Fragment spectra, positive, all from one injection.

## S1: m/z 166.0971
{"msms": [[83.060,7,"C4H7N2+"],[107.967,9],[108.080,6,"C7H10N+"],[124.085,56,"C6H10N3+"],[125.079,22],[126.096,8],[133.068,3],[148.083,6],[149.068,8],[166.097,100,"C8H12N3O+ (precursor)"]]}
Call: C8H12N3O+; most likely C8H11N3O as [M+H]+. No structure assigned. A better scan would help confirm this. Observed at 13.7 min.
Ranked candidates for C8H11N3O [M+H]+: N-(2,5-dimethylpyrimidin-4-yl)acetamide, CC(=O)Nc1nc(C)ncc1C (in silico) 0.07; CC(=O)Nc1cnc(C)nc1C (in silico) 0.03; CC(=O)Nc1nc(C)cnc1C (in silico) 0.03; none of these 0.87

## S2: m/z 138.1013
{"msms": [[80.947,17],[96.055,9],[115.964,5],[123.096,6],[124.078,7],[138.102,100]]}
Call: Best ion formula, uncertain: C7H12N3+. A better scan would help confirm this. Observed at 13.7 min.

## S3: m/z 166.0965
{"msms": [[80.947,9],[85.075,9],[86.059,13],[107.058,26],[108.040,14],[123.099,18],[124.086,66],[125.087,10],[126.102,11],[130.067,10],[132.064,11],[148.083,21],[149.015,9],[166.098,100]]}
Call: The ion is C8H12N3O+. A better scan would help confirm this. Observed at 13.7 min.

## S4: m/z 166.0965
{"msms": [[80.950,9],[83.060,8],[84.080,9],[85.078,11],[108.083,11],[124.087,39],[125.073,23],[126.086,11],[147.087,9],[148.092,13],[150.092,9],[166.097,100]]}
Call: The ion is C8H12N3O+. A better scan would help confirm this. Observed at 13.7 min.

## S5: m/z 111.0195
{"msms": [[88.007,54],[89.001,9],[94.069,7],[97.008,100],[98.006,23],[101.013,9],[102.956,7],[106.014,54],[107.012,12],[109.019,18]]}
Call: Best ion formula, uncertain: C2H8O3P+. A better scan would help confirm this. Much of the strong signal is not assigned to this ion. Observed at 13.7 min.

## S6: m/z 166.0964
{"msms": [[81.043,14],[82.063,12,"C5H8N+"],[124.085,48,"C6H10N3+"],[125.070,13,"C6H9N2O+"],[126.050,10],[139.122,5],[148.084,38,"C8H10N3+"],[166.097,100,"C8H12N3O+ (precursor)"]]}
Call: C8H12N3O+; most likely C8H11N3O as [M+H]+. No structure assigned. Observed at 13.8 min.

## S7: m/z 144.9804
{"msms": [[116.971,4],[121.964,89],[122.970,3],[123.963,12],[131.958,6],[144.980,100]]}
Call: Likely inorganic or metal-containing ion. Observed at 13.8 min.

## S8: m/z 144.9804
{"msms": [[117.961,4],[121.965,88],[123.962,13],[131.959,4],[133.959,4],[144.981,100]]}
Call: Likely inorganic or metal-containing ion. Observed at 13.9 min.

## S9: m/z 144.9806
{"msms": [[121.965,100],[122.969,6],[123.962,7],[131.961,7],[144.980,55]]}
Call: Likely inorganic or metal-containing ion. Observed at 13.9 min.

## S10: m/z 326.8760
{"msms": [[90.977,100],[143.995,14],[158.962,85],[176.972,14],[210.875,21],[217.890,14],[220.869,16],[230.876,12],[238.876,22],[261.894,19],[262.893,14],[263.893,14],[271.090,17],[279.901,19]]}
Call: Likely salt cluster ion: C2H6O6Cl2Na4K+. A better scan would help confirm this. Observed at 13.9 min.

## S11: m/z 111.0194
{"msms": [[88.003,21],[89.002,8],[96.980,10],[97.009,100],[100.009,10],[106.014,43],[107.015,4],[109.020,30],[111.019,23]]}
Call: Best ion formula, uncertain: C2H8O3P+. A better scan would help confirm this. Observed at 13.9 min.

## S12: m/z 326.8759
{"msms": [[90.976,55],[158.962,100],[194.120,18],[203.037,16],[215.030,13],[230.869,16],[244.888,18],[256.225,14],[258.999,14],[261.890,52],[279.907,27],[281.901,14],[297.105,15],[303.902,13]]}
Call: Likely salt cluster ion: C2H6O6Cl2Na4K+. A better scan would help confirm this. Observed at 13.9 min.

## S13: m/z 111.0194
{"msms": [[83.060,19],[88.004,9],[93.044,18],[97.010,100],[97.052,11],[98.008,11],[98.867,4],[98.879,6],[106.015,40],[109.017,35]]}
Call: Best ion formula, uncertain: C2H8O3P+. A better scan would help confirm this. Observed at 14.0 min.

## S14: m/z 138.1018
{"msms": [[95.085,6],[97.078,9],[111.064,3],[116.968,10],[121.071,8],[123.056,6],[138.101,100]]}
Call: The ion is C7H12N3+. A better scan would help confirm this. Observed at 14.0 min.

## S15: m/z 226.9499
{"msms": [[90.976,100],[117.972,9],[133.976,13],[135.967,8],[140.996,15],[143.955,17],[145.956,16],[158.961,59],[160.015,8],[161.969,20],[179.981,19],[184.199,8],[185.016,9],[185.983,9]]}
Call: Likely inorganic or metal-containing ion. A better scan would help confirm this. Observed at 14.1 min.

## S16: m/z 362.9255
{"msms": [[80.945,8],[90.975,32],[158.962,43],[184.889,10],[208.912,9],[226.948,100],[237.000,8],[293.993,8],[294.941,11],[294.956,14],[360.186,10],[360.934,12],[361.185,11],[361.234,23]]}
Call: Likely inorganic or metal-containing ion. A better scan would help confirm this. Observed at 14.2 min.

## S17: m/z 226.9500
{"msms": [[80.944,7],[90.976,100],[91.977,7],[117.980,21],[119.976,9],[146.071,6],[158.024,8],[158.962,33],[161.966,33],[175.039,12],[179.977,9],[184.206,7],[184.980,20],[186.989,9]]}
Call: Likely inorganic or metal-containing ion. A better scan would help confirm this. Observed at 14.2 min.

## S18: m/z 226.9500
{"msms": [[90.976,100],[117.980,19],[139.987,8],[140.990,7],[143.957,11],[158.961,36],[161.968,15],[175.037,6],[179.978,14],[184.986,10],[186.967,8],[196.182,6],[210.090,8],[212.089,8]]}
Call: Likely inorganic or metal-containing ion. Observed at 14.2 min.

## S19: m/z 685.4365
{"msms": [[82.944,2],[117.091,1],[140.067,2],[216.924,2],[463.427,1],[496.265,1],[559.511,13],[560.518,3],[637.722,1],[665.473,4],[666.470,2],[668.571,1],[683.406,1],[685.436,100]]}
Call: Best ion formula, uncertain: C42H63NaO4P+. Another ion of the same compound would help confirm this. Observed at 14.3 min.

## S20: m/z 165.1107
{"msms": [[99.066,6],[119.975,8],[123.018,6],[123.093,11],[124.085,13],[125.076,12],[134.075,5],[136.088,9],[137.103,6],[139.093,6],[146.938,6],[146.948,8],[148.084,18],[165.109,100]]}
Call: Best ion formula, uncertain: C6H14N4Na+. The call may need more than this one scan. Observed at 14.3 min.

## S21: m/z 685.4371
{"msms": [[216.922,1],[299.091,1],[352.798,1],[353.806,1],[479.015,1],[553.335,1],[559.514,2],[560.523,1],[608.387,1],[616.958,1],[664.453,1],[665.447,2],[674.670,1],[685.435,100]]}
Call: Best ion formula, uncertain: C42H63NaO4P+. Another ion of the same compound would help confirm this. Observed at 14.3 min.

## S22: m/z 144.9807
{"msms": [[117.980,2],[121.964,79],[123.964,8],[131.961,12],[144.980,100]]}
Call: Likely inorganic or metal-containing ion. Observed at 14.4 min.

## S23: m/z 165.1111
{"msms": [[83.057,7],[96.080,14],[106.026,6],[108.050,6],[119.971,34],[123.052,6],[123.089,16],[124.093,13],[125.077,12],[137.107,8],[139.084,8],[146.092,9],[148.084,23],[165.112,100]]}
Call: Losses from the precursor: NH3 to 148.084. Low-mass fragments fit 96.080 C6H10N+. Observed at 14.4 min.

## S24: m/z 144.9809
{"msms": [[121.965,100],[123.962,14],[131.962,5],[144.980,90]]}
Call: Likely inorganic or metal-containing ion. Observed at 14.4 min.

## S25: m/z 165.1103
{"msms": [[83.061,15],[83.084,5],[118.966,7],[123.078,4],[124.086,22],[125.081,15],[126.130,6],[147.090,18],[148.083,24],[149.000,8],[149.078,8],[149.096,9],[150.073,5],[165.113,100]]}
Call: The ion at 83.061 would be the monomer if this is a proton-bound dimer. Losses from the precursor: NH3 to 148.083. Low-mass fragments fit 83.061 C4H7N2+. Observed at 14.4 min.

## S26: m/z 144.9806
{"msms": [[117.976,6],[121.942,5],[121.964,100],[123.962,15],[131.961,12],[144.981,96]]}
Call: Likely inorganic or metal-containing ion. Observed at 14.4 min.

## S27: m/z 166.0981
{"msms": [[80.948,9],[83.059,48,"C4H7N2+"],[96.917,13],[109.067,7],[109.104,15],[120.979,10],[123.090,8,"C7H11N2+"],[124.085,95,"C6H10N3+"],[125.083,24],[125.158,5],[126.086,12],[137.109,11],[148.084,86,"C8H10N3+"],[166.096,100,"C8H12N3O+ (precursor)"]]}
Call: Best ion formula, uncertain: C8H12N3O+. A better scan would help confirm this. Observed at 14.4 min.
Ranked candidates for C8H11N3O [M+H]+: N-(2,5-dimethylpyrimidin-4-yl)acetamide, CC(=O)Nc1nc(C)ncc1C (in silico) 0.06; CC(=O)Nc1cnc(C)nc1C (in silico) 0.03; CC(=O)Nc1nc(C)cnc1C (in silico) 0.03; none of these 0.88

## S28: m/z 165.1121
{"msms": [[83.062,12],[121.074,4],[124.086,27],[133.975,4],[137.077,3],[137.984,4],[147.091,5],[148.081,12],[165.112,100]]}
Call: Best ion formula, uncertain: C8H13N4+. A better scan would help confirm this. Observed at 14.4 min.

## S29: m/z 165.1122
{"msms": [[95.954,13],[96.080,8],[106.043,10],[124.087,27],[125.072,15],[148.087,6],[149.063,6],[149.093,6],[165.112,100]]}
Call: Best ion formula, uncertain: C8H13N4+. A better scan would help confirm this. Observed at 14.5 min.

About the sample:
Source: Citrus sinensis
MS platform: maXis 4G
Preparation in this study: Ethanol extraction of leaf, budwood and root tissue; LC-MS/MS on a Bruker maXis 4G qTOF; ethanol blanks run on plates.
Strain: Valencia scion
Material: Budwood
Setting: orchard grove
Disease rating: 3
Genotype: rootstock Swingle
Extract: ethanol
Title: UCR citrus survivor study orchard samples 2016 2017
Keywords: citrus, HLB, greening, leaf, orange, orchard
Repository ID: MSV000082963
